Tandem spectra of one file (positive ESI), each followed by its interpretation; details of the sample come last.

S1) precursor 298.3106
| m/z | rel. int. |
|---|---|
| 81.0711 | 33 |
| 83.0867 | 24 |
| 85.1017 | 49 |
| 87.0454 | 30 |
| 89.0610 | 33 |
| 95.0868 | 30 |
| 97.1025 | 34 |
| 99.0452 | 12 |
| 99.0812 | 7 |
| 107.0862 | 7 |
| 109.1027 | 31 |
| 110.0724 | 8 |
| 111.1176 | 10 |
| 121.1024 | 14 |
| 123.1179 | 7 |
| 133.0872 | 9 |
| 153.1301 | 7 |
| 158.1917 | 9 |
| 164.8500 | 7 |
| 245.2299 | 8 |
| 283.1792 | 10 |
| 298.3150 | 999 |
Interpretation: Small ions: 111.1176 C8H15+, 99.0812 C6H11O+, 85.1017 C6H13+. tR 6.2 min.

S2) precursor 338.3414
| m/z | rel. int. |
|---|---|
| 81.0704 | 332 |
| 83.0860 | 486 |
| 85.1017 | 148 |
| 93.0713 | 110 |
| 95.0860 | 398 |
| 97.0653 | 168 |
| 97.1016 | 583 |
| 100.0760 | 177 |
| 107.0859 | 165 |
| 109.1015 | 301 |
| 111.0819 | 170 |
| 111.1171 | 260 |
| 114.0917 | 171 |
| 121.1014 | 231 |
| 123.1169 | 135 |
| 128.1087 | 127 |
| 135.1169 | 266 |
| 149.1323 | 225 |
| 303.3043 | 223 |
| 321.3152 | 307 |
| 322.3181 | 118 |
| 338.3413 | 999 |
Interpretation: Likely formula C22H43NO ([M+H]+, ion C22H44NO+). Likely class: Fatty Acyls. (p = 0.97). tR 6.2 min.
Peak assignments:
338.3413: precursor
321.3152: C22H41O+ (NH3 lost)
303.3043: C22H39+ (H2O + NH3 lost)
149.1323: C11H17+
135.1169: C10H15+
123.1169: C9H15+
114.0917: C6H12NO+
111.1171: C8H15+
109.1015: C8H13+
107.0859: C8H11+
100.0760: C5H10NO+
97.1016: C7H13+
97.0653: C6H9O+
95.0860: C7H11+
85.1017: C6H13+
83.0860: C6H11+
81.0704: C6H9+

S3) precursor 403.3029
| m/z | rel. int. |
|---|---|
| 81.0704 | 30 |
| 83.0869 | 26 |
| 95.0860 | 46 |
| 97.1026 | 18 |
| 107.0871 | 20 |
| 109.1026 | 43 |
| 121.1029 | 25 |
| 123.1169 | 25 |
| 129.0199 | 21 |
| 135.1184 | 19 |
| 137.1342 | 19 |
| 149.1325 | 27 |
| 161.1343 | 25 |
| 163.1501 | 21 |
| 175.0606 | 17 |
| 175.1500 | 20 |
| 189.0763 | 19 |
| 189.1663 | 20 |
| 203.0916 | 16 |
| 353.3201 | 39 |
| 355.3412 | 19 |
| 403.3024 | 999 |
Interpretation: Small ions: 149.1325 C11H17+, 123.1169 C9H15+, 95.0860 C7H11+, 81.0704 C6H9+. tR 6.2 min.

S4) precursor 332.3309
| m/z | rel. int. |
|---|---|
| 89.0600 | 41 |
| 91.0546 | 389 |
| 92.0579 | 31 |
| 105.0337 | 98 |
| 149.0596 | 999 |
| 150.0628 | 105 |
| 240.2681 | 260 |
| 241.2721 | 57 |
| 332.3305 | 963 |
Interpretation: The ion is C23H42N+. tR 6.2 min.

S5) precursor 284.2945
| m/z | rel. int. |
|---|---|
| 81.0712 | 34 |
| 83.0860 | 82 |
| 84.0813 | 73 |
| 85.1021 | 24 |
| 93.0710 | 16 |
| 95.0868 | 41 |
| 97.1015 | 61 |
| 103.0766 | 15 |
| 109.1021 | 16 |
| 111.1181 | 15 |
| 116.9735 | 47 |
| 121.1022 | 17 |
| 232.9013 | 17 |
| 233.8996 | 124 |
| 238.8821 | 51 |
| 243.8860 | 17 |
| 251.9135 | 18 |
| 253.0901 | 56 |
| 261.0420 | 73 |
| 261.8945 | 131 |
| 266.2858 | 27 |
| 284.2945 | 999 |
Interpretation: Likely formula C18H37NO ([M+H]+, ion C18H38NO+). tR 6.3 min.

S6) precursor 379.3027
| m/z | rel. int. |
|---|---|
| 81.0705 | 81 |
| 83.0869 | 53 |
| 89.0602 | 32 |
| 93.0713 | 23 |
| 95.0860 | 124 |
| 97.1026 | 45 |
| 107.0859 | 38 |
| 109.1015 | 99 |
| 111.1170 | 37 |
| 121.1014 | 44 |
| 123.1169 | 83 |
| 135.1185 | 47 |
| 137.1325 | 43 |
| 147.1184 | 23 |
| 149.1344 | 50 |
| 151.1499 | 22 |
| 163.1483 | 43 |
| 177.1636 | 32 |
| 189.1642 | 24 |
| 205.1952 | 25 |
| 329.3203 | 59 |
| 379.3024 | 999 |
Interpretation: Small ions: 163.1483 C12H19+, 137.1325 C10H17+, 123.1169 C9H15+, 111.1170 C8H15+, 109.1015 C8H13+, 107.0859 C8H11+, 95.0860 C7H11+, 89.0602 C4H9O2+, 81.0705 C6H9+. Commonly read as 89.0602 (polyethylene glycol unit), though other structures fit. tR 6.2 min.

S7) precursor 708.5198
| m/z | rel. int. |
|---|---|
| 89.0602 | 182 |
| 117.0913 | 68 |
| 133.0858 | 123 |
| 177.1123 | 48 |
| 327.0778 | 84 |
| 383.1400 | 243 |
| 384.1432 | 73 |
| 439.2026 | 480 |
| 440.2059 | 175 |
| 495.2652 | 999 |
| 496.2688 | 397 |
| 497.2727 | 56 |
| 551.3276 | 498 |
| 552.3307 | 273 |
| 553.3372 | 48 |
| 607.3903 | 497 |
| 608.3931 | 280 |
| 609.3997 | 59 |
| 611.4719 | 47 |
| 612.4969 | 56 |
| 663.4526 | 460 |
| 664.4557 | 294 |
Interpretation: Small ions: 117.0913 C6H13O2+, 89.0602 C4H9O2+. Commonly read as 89.0602 (polyethylene glycol unit), though other structures fit. tR 6.2 min.

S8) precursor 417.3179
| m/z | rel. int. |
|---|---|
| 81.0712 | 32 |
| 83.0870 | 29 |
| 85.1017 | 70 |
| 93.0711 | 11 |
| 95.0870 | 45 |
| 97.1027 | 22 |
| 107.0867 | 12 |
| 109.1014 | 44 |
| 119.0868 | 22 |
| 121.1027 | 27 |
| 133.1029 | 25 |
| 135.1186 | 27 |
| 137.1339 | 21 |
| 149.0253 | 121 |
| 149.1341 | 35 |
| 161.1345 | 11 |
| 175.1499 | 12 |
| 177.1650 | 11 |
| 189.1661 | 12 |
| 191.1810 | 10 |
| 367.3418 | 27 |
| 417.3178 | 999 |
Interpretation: Small ions: 109.1014 C8H13+, 85.1017 C6H13+. tR 6.3 min.

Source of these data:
Listed for the study as a whole: Homo sapiens, environmental samples
Instrument: Orbitrap (Q-Exactive)
Preparation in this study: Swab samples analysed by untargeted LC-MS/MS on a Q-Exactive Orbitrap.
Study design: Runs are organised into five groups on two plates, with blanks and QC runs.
Material: swab
